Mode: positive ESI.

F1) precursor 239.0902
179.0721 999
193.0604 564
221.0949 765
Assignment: Ion formula probably C12H15O5+. This scan alone may not settle the call. Some main peaks are unassigned, so the spectrum may be mixed. Eluted at 614 s.

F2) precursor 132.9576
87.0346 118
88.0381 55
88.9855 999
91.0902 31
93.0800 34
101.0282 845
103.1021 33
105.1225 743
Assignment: Likely inorganic or metal-containing ion. This scan alone may not settle the call. Eluted at 615 s.

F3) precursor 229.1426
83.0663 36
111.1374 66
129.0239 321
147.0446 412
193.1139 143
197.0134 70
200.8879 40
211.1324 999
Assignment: Ion formula probably C12H21O4+. This scan alone may not settle the call. Eluted at 615 s.
Peak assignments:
- 211.1324: C12H19O3+ (H2O lost)

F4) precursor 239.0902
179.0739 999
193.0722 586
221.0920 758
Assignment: Ion formula probably C12H15O5+. This scan alone may not settle the call. Some main peaks are unassigned, so the spectrum may be mixed. Eluted at 615 s.

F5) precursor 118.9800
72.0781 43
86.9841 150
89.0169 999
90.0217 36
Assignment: Likely inorganic or metal-containing ion. This scan alone may not settle the call. Eluted at 616 s.

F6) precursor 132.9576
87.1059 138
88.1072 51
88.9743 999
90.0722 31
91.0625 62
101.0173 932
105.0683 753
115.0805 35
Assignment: Likely inorganic or metal-containing ion. This scan alone may not settle the call. Eluted at 616 s.

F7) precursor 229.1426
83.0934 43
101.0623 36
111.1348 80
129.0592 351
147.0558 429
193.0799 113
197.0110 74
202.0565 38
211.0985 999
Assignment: The ion is C12H21O4+. This scan alone may not settle the call. Some main peaks are unassigned, so the spectrum may be mixed. Eluted at 616 s.

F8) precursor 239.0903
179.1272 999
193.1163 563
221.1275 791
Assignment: The ion is C12H15O5+. This scan alone may not settle the call. Some main peaks are unassigned, so the spectrum may be mixed. Eluted at 616 s.

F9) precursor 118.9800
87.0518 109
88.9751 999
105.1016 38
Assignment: Likely inorganic or metal-containing ion. This scan alone may not settle the call. Eluted at 617 s.

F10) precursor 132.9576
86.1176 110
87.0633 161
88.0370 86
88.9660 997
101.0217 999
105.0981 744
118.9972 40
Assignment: Likely inorganic or metal-containing ion. This scan alone may not settle the call. Eluted at 617 s.

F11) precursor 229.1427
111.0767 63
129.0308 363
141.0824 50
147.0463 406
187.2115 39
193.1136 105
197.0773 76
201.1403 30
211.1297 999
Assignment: Ion formula probably C12H21O4+. This scan alone may not settle the call. Eluted at 617 s.

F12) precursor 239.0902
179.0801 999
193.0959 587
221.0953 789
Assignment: Ion formula probably C12H15O5+. This scan alone may not settle the call. Some main peaks are unassigned, so the spectrum may be mixed. Eluted at 617 s.

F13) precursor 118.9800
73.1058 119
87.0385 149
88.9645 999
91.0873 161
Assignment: Likely inorganic or metal-containing ion. This scan alone may not settle the call. Eluted at 617 s.

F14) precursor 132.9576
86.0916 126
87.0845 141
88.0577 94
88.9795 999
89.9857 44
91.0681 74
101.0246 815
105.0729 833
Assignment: Likely inorganic or metal-containing ion. This scan alone may not settle the call. Eluted at 618 s.

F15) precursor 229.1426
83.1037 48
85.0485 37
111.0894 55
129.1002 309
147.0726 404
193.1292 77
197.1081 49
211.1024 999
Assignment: Ion formula probably C12H21O4+. This scan alone may not settle the call. Some main peaks are unassigned, so the spectrum may be mixed. Eluted at 618 s.

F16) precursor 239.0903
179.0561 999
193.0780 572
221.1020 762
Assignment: Ion formula probably C12H15O5+. This scan alone may not settle the call. Some main peaks are unassigned, so the spectrum may be mixed. Eluted at 618 s.

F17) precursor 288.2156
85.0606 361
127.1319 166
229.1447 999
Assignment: Ion formula probably C15H30NO4+. Eluted at 619 s.
Peak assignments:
- 229.1447: C12H21O4+ (C3H9N lost)

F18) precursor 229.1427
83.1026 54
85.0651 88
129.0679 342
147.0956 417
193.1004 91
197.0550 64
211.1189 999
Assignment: Ion formula probably C12H21O4+. This scan alone may not settle the call. Some main peaks are unassigned, so the spectrum may be mixed. Eluted at 619 s.

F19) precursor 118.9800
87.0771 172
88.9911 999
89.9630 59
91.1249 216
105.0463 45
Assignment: Likely inorganic or metal-containing ion. This scan alone may not settle the call. Eluted at 619 s.

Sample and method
Organism: Homo sapiens
Instrument: LTQ Orbitrap Velos (Thermo Scientific)
Study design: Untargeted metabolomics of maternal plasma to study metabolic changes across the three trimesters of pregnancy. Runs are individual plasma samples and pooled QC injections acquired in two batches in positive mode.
Material: maternal plasma
Project: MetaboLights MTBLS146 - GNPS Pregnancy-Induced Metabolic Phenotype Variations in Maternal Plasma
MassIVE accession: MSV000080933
